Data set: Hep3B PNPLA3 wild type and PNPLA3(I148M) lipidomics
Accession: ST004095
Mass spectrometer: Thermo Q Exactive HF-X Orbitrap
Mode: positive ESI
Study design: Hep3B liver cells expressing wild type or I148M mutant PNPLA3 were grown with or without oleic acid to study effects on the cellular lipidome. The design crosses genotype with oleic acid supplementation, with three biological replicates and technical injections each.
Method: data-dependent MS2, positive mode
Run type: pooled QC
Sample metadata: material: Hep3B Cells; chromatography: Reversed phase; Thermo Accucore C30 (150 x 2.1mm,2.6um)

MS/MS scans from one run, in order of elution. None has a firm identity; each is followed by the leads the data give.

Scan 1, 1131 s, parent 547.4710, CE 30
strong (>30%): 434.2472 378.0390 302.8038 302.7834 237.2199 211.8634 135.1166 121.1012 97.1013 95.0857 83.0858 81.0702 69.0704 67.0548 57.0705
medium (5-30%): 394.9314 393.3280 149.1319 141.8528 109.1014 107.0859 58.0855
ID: Ion formula probably C35H63O4+. Estimated probability 0.84.
Fragment ions: 57.0705 C4H9+ | 67.0548 C5H7+ | 69.0704 C5H9+ | 81.0702 C6H9+ | 83.0858 C6H11+ | 95.0857 C7H11+ | 97.1013 C7H13+ | 107.0859 C8H11+ | 109.1014 C8H13+ | 121.1012 C9H13+ | 135.1166 C10H15+ | 149.1319 C11H17+

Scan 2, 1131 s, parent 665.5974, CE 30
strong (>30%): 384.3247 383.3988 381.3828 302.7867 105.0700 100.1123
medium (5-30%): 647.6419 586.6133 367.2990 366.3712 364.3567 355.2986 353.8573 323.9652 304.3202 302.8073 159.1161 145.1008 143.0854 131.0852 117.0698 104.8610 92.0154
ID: No annotation.

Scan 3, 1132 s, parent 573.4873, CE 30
strong (>30%): 302.7993 121.1011 109.1013 97.1014 95.0858 83.0860 81.0703 69.0704 67.0547
medium (5-30%): 526.7417 507.1060 284.3441 279.7294 252.2026 223.2787 150.0571 138.0242 135.1164 123.1168 111.1167 107.0857 93.0701 84.8662
ID: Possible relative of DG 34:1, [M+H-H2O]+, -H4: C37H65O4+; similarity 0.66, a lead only. Formula candidates: C37H65O4+, score 0.83. Top candidate: [M+H]+ of C37H64O4. Under C37H65O4+: assigned ions: 135.1164 C10H15+, 123.1168 C9H15+, 121.1011 C9H13+, 111.1167 C8H15+, 109.1013 C8H13+, 107.0857 C8H11+, 97.1014 C7H13+, 95.0858 C7H11+, 93.0701 C7H9+, 83.0860 C6H11+, 81.0703 C6H9+, 69.0704 C5H9+, 67.0547 C5H7+.

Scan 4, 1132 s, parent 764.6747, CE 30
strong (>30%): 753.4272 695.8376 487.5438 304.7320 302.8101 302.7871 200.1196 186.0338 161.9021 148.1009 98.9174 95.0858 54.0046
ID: Ion formula probably C47H90NO6+. This scan alone may not settle the call. Some main peaks are unassigned, so the spectrum may be mixed.

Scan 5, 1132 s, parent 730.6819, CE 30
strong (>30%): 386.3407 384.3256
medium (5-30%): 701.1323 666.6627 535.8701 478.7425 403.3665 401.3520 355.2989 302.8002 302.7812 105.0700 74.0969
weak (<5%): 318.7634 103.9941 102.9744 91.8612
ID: No annotation.

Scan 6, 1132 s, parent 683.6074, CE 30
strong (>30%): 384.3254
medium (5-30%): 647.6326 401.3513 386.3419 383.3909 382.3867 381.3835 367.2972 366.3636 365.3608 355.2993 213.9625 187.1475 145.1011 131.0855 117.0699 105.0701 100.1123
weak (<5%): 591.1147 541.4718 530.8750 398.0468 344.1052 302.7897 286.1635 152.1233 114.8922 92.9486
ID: Formula candidates: C42H84O4P+, score 0.10.

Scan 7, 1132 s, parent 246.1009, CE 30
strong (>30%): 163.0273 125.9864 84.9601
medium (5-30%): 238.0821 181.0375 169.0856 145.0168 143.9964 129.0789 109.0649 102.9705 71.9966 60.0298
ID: Likely calcium adduct ion: CaC9H20NO4+. Estimated probability 0.85. The spectrum may be mixed.

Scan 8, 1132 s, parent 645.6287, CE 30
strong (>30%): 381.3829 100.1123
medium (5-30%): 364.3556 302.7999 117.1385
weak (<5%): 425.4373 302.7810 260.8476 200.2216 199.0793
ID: Not annotated.

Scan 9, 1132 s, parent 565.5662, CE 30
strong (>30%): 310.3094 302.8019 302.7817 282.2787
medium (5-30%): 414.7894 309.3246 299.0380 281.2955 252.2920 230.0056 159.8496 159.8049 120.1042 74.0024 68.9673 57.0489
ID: Ion formula probably C36H73N2O2+. This spectrum alone may not be enough to confirm it.

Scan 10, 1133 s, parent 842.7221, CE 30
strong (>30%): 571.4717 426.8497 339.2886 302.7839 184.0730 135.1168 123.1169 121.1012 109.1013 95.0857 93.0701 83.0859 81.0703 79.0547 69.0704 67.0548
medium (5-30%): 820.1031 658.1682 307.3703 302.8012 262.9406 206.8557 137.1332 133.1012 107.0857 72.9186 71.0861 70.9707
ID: Unknown.

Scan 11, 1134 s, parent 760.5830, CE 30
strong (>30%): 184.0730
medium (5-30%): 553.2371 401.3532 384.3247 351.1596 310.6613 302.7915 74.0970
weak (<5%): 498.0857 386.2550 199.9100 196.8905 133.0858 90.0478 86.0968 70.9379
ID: Ion C42H83NO8P+, likely [M+H]+ of C42H82NO8P; structure open. Class: Glycerophospholipids. Estimated probability 0.74. The spectrum may be mixed.
Fragment ions: 74.0970 C4H12N+ | 86.0968 C5H12N+ | 184.0730 C5H15NO4P+

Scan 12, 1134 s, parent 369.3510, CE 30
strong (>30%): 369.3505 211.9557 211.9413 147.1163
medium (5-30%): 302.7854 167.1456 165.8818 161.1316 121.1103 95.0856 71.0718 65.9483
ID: The ion is C27H45+. This scan alone may not settle the call. Some main peaks are unassigned, so the spectrum may be mixed.

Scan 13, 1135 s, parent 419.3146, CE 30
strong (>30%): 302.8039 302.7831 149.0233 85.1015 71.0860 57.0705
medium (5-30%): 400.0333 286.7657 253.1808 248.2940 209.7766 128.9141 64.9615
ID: Ion C26H43O4+, likely [M+H]+ of C26H42O4; structure open. Class: Benzene and substituted derivatives. Estimated probability 0.71.
Fragment ions: 57.0705 C4H9+ | 71.0860 C5H11+ | 85.1015 C6H13+ | 149.0233 C8H5O3+ | 253.1808 C15H25O3+
Possible structures for C26H42O4 [M+H]+ (probability): Maxacalcitol, C=C1C(=CC=C2CCCC3(C)C2CCC3C(C)OCCC(C)(C)O)CC(O)CC1O 0.30 | Octyl decyl phthalate, CCCCCCCCCCOC(=O)c1ccccc1C(=O)OCCCCCCCC 0.05 | Diisononyl phthalate, CC(C)CCCCCCOC(=O)c1ccccc1C(=O)OCCCCCCC(C)C 0.04 | something else 0.61

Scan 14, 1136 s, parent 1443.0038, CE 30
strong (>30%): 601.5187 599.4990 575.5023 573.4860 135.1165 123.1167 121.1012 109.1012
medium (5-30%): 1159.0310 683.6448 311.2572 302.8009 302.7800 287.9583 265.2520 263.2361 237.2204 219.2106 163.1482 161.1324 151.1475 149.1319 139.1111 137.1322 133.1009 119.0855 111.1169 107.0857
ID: The ion is C79H146NO17P2+.

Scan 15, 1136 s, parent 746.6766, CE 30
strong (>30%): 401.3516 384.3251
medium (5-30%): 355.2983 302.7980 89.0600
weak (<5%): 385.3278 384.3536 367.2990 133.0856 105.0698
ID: Formula candidates: C46H88N3O4+, score 0.47.

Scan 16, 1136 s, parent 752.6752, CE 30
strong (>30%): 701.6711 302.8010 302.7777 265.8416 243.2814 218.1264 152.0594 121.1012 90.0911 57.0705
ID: Ion formula probably C46H90NO6+. Some main peaks are unassigned, so the spectrum may be mixed.

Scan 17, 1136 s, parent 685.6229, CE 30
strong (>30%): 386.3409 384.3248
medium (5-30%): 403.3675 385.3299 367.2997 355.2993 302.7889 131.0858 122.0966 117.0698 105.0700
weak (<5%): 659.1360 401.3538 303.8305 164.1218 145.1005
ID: Ion formula probably C44H81N2O3+.

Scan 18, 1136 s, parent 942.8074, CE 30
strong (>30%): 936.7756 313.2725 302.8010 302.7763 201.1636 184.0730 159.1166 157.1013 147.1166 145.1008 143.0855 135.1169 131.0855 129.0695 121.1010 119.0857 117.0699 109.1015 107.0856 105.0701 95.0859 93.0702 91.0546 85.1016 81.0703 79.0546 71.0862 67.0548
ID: Unknown. The spectrum may be mixed.

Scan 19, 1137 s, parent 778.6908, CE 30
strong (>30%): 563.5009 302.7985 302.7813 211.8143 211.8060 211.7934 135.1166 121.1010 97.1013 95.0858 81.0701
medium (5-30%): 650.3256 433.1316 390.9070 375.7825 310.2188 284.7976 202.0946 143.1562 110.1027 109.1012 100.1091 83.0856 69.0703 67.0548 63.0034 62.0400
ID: Ion formula probably C48H92NO6+. Some main peaks are unassigned, so the spectrum may be mixed.
